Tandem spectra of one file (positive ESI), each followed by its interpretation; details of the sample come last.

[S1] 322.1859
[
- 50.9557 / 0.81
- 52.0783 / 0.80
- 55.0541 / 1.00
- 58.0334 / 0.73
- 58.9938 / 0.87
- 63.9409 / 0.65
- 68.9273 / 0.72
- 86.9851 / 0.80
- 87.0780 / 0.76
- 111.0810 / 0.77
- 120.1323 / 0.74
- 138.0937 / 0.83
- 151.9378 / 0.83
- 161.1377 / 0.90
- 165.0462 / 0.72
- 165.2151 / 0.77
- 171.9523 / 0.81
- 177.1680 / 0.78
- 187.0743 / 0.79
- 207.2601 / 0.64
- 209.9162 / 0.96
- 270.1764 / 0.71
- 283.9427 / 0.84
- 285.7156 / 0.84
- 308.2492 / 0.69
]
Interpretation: The ion is C14H28NO7+. This scan alone may not settle the call. Much of the strong signal is not assigned to this ion. Retention time: 198 s. Energy setting: 30.

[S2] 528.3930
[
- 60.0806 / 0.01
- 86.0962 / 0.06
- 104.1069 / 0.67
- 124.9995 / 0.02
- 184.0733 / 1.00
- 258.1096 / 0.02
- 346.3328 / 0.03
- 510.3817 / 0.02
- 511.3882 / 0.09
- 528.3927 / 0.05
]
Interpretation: By mass alone: 104.1069 C5H14NO+, 86.0962 C5H12N+. Often a marker: 104.1069 (choline); isomers are possible. Retention time: 199 s. Energy setting: 30.

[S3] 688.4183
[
- 86.0964 / 0.04
- 89.0598 / 0.03
- 184.0522 / 0.04
- 184.0733 / 1.00 C5H15NO4P+
- 185.0767 / 0.03
- 312.1133 / 0.02
- 372.2036 / 0.02
- 384.9432 / 0.02
- 505.3615 / 0.02
- 631.6484 / 0.02
- 688.4233 / 0.02 precursor
]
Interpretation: C35H63NO10P+; most likely C35H62NO10P as [M+H]+. No structure assigned. Retention time: 199 s. Energy setting: 30.

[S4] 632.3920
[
- 86.0962 / 0.03
- 104.1070 / 0.03
- 184.0732 / 1.00 C5H15NO4P+
- 185.0764 / 0.01
- 632.3907 / 0.04 precursor
]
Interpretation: Likely the lipid PS 26:1 (C32H60NO10P, [M+H-H2O]+). Retention time: 199 s. Energy setting: 30.

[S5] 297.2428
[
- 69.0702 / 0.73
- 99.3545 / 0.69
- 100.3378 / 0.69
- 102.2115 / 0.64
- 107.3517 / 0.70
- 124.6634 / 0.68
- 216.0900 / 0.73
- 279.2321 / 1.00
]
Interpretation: Best ion formula, uncertain: C18H33O3+. Much of the strong signal is not assigned to this ion. The spectrum may be mixed. Retention time: 200 s. Energy setting: 30.

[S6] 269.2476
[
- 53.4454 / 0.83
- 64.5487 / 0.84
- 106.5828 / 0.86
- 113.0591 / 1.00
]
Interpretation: Best ion formula, uncertain: C17H33O2+. This scan alone may not settle the call. Much of the strong signal is not assigned to this ion. The spectrum may be mixed. Retention time: 200 s. Energy setting: 30.

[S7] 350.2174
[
- 57.0697 / 0.51 C4H9+
- 71.0854 / 0.69 C5H11+
- 85.1011 / 0.60 C6H13+
- 89.0597 / 0.68 C4H9O2+
- 151.0964 / 1.00 C6H15O4+
- 184.0743 / 0.25
]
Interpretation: Best ion formula, uncertain: C16H32NO7+. The spectrum may be mixed. Retention time: 199 s. Energy setting: 30.

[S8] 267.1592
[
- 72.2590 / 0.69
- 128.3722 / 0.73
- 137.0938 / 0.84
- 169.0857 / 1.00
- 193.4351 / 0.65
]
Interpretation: The ion is C15H23O4+. This scan alone may not settle the call. Much of the strong signal is not assigned to this ion. The spectrum may be mixed. Retention time: 197 s. Energy setting: 30.

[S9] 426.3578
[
- 54.0509 / 0.77
- 88.1121 / 1.00 C5H14N+
]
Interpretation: The ion is C25H48NO4+. This scan alone may not settle the call. Retention time: 200 s. Energy setting: 30.

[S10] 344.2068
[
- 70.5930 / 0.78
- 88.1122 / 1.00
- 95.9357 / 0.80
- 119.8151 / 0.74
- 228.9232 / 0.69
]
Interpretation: Best ion formula, uncertain: C17H30NO6+. This scan alone may not settle the call. Much of the strong signal is not assigned to this ion. The spectrum may be mixed. Retention time: 200 s. Energy setting: 30.

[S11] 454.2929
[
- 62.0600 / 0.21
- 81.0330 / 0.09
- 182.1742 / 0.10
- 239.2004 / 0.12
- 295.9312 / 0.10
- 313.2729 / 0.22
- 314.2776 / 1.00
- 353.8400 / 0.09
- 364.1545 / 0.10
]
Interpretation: Best ion formula, uncertain: C21H45NO7P+. Retention time: 198 s. Energy setting: 30.

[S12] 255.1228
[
- 51.0135 / 0.41
- 97.0645 / 0.57 C6H9O+
- 109.1010 / 0.61 C8H13+
- 111.0440 / 1.00 C6H7O2+
- 191.1783 / 0.55
- 195.1367 / 0.51
]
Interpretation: Best ion formula, uncertain: C13H19O5+. This scan alone may not settle the call. The spectrum may be mixed. Retention time: 199 s. Energy setting: 30.

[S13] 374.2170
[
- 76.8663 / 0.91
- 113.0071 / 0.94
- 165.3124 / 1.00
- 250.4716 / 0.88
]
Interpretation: Best ion formula, uncertain: C18H32NO7+. This scan alone may not settle the call. Much of the strong signal is not assigned to this ion. Retention time: 199 s. Energy setting: 30.

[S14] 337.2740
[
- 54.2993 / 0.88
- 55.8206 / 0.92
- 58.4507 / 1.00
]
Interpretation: Best ion formula, uncertain: C21H37O3+. This scan alone may not settle the call. Much of the strong signal is not assigned to this ion. Retention time: 198 s. Energy setting: 30.

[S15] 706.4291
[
- 86.0967 / 0.04 C5H12N+
- 97.0645 / 0.02
- 104.1068 / 0.03
- 184.0526 / 0.04
- 184.0733 / 1.00 C5H15NO4P+
- 184.0953 / 0.03
- 657.6555 / 0.02
- 706.4291 / 0.04 precursor
]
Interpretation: Best ion formula, uncertain: C35H65NO11P+. Another ion of the same compound would help confirm this. Retention time: 198 s. Energy setting: 30.

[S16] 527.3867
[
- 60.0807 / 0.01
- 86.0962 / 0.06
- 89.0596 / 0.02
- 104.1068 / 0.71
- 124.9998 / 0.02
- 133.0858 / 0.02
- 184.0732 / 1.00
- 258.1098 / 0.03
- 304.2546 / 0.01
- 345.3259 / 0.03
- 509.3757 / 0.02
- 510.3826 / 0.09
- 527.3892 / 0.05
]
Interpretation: By mass alone: 104.1068 C5H14NO+, 86.0962 C5H12N+. Often a marker: 104.1068 (choline); isomers are possible. Retention time: 198 s. Energy setting: 30.

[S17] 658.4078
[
- 86.0964 / 0.03
- 89.0594 / 0.03
- 97.0647 / 0.01
- 104.1071 / 0.01
- 104.9256 / 0.01
- 133.0863 / 0.03
- 184.0732 / 1.00 C5H15NO4P+
- 248.0178 / 0.01
- 257.7084 / 0.01
- 461.3560 / 0.01
- 658.4004 / 0.02 precursor
]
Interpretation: Tentatively the lipid PS O-28:4 (C34H60NO9P, [M+H]+). Retention time: 199 s. Energy setting: 30.

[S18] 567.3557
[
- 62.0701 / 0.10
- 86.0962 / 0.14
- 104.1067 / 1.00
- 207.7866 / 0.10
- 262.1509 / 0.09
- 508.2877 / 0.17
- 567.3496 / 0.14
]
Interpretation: By mass alone: 104.1067 C5H14NO+, 86.0962 C5H12N+. Often a marker: 104.1067 (choline); isomers are possible. Retention time: 198 s. Energy setting: 30.

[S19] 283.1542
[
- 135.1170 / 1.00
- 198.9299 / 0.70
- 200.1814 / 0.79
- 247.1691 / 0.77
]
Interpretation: Best ion formula, uncertain: C15H23O5+. This scan alone may not settle the call. Much of the strong signal is not assigned to this ion. The spectrum may be mixed. Retention time: 198 s. Energy setting: 30.

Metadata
Species: Caenorhabditis elegans
Instrument: Thermo Orbitrap ID-X Tribrid
Sample: genotype: osm-8(dr170) mutant; medium: NGM plates with OP50, 51 mM NaCl; method: positive mode lipidomics, C18; material: whole worms (day 1 adults); time: day 1 adult; chromatography: Reversed phase; Thermo Accucore Vanquish C18+ UHPLC (100 x 2.1mm, 1.5um)
Dataset: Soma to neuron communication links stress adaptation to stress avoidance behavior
